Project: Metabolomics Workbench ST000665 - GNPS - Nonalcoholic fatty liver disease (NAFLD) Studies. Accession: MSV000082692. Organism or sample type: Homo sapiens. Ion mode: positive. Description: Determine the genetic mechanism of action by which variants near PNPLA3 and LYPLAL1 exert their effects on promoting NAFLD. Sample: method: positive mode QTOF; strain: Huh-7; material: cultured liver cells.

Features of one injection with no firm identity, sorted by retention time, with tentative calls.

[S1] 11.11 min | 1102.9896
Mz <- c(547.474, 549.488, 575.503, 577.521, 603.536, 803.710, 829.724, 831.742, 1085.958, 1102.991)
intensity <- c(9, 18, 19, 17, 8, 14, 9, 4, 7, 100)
Best ion formula, uncertain: C69H132NO8+.

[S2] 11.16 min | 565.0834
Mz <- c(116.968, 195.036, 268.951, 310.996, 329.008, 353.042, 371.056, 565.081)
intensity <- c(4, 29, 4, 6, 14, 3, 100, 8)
Tentative formulas, best first: C27H22N2O8PS+ (100% of fragment height).

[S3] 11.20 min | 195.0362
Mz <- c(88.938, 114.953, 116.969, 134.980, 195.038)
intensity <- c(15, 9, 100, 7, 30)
Likely inorganic or metal-containing ion.

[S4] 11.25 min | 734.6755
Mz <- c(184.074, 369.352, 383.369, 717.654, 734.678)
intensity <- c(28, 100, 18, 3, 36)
annotation <- c(NA, "C27H45+", "C28H47+", NA, "precursor")
Tentatively the lipid CE 23:3 (C50H84O2, [M+NH4]+).

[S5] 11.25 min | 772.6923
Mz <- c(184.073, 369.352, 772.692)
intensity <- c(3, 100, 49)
annotation <- c(NA, "C27H45+", "precursor")
Probably CE 26:5, C53H86O2, as [M+NH4]+.

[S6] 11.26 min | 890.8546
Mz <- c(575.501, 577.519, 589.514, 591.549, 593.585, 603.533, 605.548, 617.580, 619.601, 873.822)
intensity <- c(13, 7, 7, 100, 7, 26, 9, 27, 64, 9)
Best ion formula, uncertain: C57H112NO5+.

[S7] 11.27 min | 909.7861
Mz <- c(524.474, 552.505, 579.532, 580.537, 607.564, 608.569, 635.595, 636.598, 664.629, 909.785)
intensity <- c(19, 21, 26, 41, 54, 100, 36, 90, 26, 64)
The ion is C57H106NaO6+. This ion alone may not settle the call.

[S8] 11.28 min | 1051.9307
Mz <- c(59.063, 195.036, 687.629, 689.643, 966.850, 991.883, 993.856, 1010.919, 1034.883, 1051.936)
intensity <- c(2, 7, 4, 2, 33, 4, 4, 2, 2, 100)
annotation <- c(NA, NA, NA, NA, "C62H112NO6+ (C5H11N lost)", "C64H115N2O5+ (C3H8O lost)", "C63H113N2O6+ (C4H10 lost)", "C65H120NO6+ (C2H3N lost)", NA, "precursor")
Best ion formula, uncertain: C67H123N2O6+. This ion alone may not settle the call.

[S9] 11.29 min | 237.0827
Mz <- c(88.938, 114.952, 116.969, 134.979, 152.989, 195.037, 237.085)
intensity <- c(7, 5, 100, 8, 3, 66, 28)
Probably not a sample metabolite as such: calcium adduct ion, CaC8H21O3S+.

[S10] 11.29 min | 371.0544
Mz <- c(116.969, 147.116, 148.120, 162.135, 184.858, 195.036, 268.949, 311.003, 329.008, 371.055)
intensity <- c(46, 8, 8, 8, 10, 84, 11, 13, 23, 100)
Likely metal adduct ion. This scan alone may not settle the call.

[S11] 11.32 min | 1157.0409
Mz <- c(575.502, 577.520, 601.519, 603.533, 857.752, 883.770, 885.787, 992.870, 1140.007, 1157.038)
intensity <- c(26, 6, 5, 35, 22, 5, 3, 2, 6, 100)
The ion is C73H138NO8+.

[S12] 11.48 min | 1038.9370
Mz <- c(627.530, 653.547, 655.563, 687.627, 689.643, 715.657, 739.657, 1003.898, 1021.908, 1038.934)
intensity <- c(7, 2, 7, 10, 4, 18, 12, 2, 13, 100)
Losses from the precursor: NH3 to 1021.908, H2O + NH3 to 1003.898. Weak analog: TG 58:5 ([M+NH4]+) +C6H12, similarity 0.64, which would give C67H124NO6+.

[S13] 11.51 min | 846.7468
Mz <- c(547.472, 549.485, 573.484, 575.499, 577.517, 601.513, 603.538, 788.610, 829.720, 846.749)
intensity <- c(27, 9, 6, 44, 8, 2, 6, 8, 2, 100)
The ion is C53H100NO6+.

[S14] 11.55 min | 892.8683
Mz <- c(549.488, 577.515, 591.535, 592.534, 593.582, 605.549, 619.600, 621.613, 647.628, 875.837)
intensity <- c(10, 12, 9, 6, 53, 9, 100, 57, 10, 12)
Best ion formula, uncertain: C57H114NO5+. This scan alone may not settle the call.

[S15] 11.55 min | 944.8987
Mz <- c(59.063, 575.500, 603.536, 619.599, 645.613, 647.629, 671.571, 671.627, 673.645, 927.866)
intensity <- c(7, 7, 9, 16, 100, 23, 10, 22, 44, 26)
Best ion formula, uncertain: C61H118NO5+. This ion alone may not settle the call.

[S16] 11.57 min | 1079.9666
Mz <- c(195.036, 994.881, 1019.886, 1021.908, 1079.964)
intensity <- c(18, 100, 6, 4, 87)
annotation <- c(NA, "C64H116NO6+ (C5H11N lost)", NA, NA, "precursor")
Best ion formula, uncertain: C69H127N2O6+. This ion alone may not settle the call.

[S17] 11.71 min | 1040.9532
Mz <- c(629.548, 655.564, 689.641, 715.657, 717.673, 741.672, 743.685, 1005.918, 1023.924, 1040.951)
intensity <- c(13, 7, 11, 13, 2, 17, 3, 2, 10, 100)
Losses from the precursor: NH3 to 1023.924, H2O + NH3 to 1005.918. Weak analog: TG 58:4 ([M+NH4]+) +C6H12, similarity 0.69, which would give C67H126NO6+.

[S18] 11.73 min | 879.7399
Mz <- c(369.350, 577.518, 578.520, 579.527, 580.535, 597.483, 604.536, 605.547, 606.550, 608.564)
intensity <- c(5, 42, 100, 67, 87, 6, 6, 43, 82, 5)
Best ion formula, uncertain: C55H100NaO6+. This ion alone may not settle the call.

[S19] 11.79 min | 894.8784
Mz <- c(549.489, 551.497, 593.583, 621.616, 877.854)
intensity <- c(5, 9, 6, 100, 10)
Losses from the precursor: NH3 to 877.854. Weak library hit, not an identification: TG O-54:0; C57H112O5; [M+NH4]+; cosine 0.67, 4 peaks.

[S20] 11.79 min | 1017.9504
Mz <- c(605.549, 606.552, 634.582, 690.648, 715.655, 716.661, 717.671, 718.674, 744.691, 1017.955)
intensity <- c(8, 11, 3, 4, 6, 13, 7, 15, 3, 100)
annotation <- c(NA, NA, NA, NA, "C42H87N2O6+", "C46H86NO4+", "C42H89N2O6+", "C46H88NO4+", "C48H90NO4+", "precursor")
Best ion formula, uncertain: C64H125N2O6+. This ion alone may not settle the call.

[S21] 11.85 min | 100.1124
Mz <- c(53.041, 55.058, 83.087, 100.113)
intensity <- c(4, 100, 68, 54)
The ion is C6H14N+.

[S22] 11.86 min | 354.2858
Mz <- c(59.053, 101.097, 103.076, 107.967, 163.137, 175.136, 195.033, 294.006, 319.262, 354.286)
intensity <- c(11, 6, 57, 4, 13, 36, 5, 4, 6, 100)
annotation <- c(NA, "C6H13O+", "C5H11O2+", NA, "C11H17N+•", "C12H17N+•", NA, NA, NA, "precursor")
Best ion formula, uncertain: C17H40NO6+. Likely class: Organooxygen compounds.

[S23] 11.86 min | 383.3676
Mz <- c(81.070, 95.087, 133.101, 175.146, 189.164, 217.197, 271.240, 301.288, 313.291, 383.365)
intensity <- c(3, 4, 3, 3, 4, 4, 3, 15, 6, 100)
Small ions: 133.101 C10H13+, 81.070 C6H9+. Tentative formulas, best first: C28H47+ (45% of fragment height).

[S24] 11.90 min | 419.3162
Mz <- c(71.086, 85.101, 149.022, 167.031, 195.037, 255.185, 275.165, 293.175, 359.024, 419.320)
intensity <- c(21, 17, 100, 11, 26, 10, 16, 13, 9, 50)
Small ions: 85.101 C6H13+, 71.086 C5H11+.

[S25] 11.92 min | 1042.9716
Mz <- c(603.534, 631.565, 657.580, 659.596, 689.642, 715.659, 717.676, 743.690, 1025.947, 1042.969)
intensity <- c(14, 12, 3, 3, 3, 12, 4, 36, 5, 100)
annotation <- c("C39H71O4+", "C41H75O4+", "C43H77O4+", "C43H79O4+", "C45H85O4+", "C47H87O4+", "C47H89O4+", "C49H91O4+", "C67H125O6+ (NH3 lost)", "precursor")
Best ion formula, uncertain: C67H128NO6+.

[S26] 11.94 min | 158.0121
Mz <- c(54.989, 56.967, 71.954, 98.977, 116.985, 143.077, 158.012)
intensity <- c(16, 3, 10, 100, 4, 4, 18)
Likely inorganic or metal-containing ion.

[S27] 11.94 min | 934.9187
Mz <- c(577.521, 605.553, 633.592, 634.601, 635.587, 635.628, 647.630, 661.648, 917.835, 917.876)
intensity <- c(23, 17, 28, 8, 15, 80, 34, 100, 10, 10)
annotation <- c(NA, NA, NA, NA, NA, NA, "C43H83O3+", "C44H85O3+", NA, NA)
C60H120NO5+; most likely C60H116O5 as [M+NH4]+. No structure assigned.

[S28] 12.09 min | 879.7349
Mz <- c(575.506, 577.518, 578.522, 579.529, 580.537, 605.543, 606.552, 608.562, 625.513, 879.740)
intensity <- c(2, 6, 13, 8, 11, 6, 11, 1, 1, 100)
The ion is C55H100NaO6+. This ion alone may not settle the call.

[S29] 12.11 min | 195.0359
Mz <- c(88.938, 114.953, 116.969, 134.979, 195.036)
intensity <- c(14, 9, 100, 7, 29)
Likely inorganic or metal-containing ion.

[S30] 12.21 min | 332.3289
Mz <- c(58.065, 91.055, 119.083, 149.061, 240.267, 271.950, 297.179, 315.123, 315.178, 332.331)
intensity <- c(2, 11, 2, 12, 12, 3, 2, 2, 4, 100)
[M]+ of C23H42N; probably Benzyl-dimethyl-tetradecylammonium, CCCCCCCCCCCCCC[N+](C)(C)Cc1ccccc1 or a near isomer.

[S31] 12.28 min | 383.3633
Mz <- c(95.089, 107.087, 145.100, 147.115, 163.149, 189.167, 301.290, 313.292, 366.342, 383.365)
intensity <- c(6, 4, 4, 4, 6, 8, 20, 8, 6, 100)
Small ions: 163.149 C12H19+, 107.087 C8H11+.

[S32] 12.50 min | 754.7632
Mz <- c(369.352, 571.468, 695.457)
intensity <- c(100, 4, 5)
Tentative formulas, best first: C48H100NO4+ (74% of fragment height).

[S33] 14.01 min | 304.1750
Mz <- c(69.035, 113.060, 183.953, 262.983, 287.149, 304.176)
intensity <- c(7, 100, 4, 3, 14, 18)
annotation <- c(NA, "C6H9O2+", NA, NA, "C14H23O6+ (NH3 lost)", "precursor")
[M+NH4]+ of C14H22O6; a weak lead is C=C(C)C(=O)OCCOCCOCCOC(=O)C(=C)C or something close to it. Likely class: Carboxylic acids and derivatives.
Possible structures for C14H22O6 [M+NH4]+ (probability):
- C=C(C)C(=O)OCCOCCOCCOC(=O)C(=C)C: 47%
- other: 53%

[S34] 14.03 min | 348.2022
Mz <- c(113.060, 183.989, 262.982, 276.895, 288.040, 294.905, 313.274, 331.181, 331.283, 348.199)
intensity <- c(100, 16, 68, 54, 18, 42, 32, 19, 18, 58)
[M+NH4]+ of C16H26O7; a weak lead is Tetraethylene glycol dimethacrylate, C=C(C)C(=O)OCCOCCOCCOCCOC(=O)C(=C)C or something close to it. Much of the strong signal is not assigned to this ion.
